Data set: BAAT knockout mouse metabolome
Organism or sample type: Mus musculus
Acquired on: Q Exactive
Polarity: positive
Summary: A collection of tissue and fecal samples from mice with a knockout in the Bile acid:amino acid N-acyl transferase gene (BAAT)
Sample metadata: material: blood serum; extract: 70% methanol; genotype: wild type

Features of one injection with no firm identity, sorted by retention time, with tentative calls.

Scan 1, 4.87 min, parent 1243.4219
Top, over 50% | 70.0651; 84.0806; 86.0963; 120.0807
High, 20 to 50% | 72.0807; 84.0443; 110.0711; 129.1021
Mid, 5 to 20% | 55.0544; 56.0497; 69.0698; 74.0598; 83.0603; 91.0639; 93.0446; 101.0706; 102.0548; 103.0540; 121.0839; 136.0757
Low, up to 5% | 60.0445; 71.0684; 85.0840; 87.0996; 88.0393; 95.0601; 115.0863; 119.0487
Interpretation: Ion formula probably C53H68N14NaO16S2+. This ion alone may not settle the call. Confidence 0.65.
Peaks: 55.0544 = C4H7+ | 56.0497 = C3H6N+ | 69.0698 = C5H9+ | 70.0651 = C4H8N+ | 72.0807 = C4H10N+ | 74.0598 = C3H8NO+ | 83.0603 = C4H7N2+ | 84.0443 = C4H6NO+ | 84.0806 = C5H10N+ | 86.0963 = C5H12N+ | 93.0446 = C5H5N2+ | 101.0706 = C4H9N2O+ | 102.0548 = C4H8NO2+ | 103.0540 = C8H7+ | 110.0711 = C5H8N3+ | 120.0807 = C8H10N+ | 129.1021 = C6H13N2O+ | 136.0757 = C8H10NO+

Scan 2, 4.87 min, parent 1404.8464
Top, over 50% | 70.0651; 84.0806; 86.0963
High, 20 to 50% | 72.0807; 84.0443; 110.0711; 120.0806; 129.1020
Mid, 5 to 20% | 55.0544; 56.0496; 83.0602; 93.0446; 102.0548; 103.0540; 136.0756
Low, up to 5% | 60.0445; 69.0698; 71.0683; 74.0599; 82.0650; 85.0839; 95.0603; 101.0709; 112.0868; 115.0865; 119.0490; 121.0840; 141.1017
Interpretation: Low-mass fragments fit 136.0756 C8H10NO+, 129.1020 C6H13N2O+, 120.0806 C8H10N+, 110.0711 C5H8N3+, 103.0540 C8H7+, 102.0548 C4H8NO2+, 93.0446 C5H5N2+, 86.0963 C5H12N+, 84.0806 C5H10N+, 84.0443 C4H6NO+, 83.0602 C4H7N2+, 72.0807 C4H10N+, 70.0651 C4H8N+, 56.0496 C3H6N+, 55.0544 C4H7+.

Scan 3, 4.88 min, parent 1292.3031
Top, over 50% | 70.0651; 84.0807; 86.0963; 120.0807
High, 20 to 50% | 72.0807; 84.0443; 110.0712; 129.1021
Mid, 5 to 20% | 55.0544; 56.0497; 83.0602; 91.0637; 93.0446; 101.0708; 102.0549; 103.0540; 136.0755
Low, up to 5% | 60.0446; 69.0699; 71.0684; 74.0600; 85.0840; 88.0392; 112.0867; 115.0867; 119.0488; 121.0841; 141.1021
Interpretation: Low-mass fragments fit 136.0755 C8H10NO+, 129.1021 C6H13N2O+, 120.0807 C8H10N+, 110.0712 C5H8N3+, 103.0540 C8H7+, 102.0549 C4H8NO2+, 101.0708 C4H9N2O+, 93.0446 C5H5N2+, 86.0963 C5H12N+, 84.0807 C5H10N+, 84.0443 C4H6NO+, 83.0602 C4H7N2+, 72.0807 C4H10N+, 70.0651 C4H8N+, 56.0497 C3H6N+, 55.0544 C4H7+.

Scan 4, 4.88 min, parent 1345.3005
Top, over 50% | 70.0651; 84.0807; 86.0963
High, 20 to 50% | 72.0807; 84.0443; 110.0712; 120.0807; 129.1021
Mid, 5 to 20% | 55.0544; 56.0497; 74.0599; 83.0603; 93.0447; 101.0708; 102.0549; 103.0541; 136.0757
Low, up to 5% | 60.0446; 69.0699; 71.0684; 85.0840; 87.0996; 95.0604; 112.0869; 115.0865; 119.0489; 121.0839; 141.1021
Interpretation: Low-mass fragments fit 136.0757 C8H10NO+, 129.1021 C6H13N2O+, 120.0807 C8H10N+, 110.0712 C5H8N3+, 103.0541 C8H7+, 102.0549 C4H8NO2+, 101.0708 C4H9N2O+, 93.0447 C5H5N2+, 86.0963 C5H12N+, 84.0807 C5H10N+, 84.0443 C4H6NO+, 83.0603 C4H7N2+, 74.0599 C3H8NO+, 72.0807 C4H10N+, 70.0651 C4H8N+, 56.0497 C3H6N+, 55.0544 C4H7+.

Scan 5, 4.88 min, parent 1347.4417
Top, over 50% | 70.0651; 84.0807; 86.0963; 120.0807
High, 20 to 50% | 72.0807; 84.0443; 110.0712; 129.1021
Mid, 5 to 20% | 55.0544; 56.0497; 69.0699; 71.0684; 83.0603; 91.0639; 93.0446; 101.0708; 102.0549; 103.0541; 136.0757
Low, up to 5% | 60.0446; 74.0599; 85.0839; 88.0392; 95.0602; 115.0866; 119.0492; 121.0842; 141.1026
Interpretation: Low-mass fragments fit 136.0757 C8H10NO+, 129.1021 C6H13N2O+, 120.0807 C8H10N+, 110.0712 C5H8N3+, 103.0541 C8H7+, 102.0549 C4H8NO2+, 101.0708 C4H9N2O+, 93.0446 C5H5N2+, 86.0963 C5H12N+, 84.0807 C5H10N+, 84.0443 C4H6NO+, 83.0603 C4H7N2+, 72.0807 C4H10N+, 70.0651 C4H8N+, 69.0699 C5H9+, 56.0497 C3H6N+, 55.0544 C4H7+.

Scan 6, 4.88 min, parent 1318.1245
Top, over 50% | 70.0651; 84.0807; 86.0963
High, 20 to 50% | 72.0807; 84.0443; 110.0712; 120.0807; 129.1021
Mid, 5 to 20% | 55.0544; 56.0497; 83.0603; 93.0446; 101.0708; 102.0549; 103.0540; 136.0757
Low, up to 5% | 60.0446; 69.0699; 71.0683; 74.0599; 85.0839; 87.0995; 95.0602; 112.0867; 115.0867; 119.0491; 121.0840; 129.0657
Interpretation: Low-mass fragments fit 136.0757 C8H10NO+, 129.1021 C6H13N2O+, 120.0807 C8H10N+, 110.0712 C5H8N3+, 103.0540 C8H7+, 102.0549 C4H8NO2+, 101.0708 C4H9N2O+, 93.0446 C5H5N2+, 86.0963 C5H12N+, 84.0807 C5H10N+, 84.0443 C4H6NO+, 83.0603 C4H7N2+, 72.0807 C4H10N+, 70.0651 C4H8N+, 56.0497 C3H6N+, 55.0544 C4H7+.

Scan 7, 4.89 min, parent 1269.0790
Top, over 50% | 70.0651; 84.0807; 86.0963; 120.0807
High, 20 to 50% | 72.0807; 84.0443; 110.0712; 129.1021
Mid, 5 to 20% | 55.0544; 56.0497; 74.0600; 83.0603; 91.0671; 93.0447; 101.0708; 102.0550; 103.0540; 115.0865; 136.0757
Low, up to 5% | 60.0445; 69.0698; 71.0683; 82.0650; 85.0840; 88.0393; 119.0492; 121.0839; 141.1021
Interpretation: Low-mass fragments fit 136.0757 C8H10NO+, 129.1021 C6H13N2O+, 120.0807 C8H10N+, 115.0865 C5H11N2O+, 110.0712 C5H8N3+, 103.0540 C8H7+, 102.0550 C4H8NO2+, 101.0708 C4H9N2O+, 93.0447 C5H5N2+, 86.0963 C5H12N+, 84.0807 C5H10N+, 84.0443 C4H6NO+, 83.0603 C4H7N2+, 74.0600 C3H8NO+, 72.0807 C4H10N+, 70.0651 C4H8N+, 56.0497 C3H6N+, 55.0544 C4H7+.

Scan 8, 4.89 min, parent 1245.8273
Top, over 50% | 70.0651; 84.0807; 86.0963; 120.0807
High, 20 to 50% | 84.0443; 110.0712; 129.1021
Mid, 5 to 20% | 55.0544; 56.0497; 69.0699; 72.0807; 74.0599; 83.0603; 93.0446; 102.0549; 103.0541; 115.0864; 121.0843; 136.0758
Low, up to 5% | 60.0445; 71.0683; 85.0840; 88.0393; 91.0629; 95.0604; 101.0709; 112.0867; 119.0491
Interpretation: Low-mass fragments fit 136.0758 C8H10NO+, 129.1021 C6H13N2O+, 120.0807 C8H10N+, 115.0864 C5H11N2O+, 110.0712 C5H8N3+, 103.0541 C8H7+, 102.0549 C4H8NO2+, 93.0446 C5H5N2+, 86.0963 C5H12N+, 84.0807 C5H10N+, 84.0443 C4H6NO+, 83.0603 C4H7N2+, 74.0599 C3H8NO+, 72.0807 C4H10N+, 70.0651 C4H8N+, 69.0699 C5H9+, 56.0497 C3H6N+, 55.0544 C4H7+.
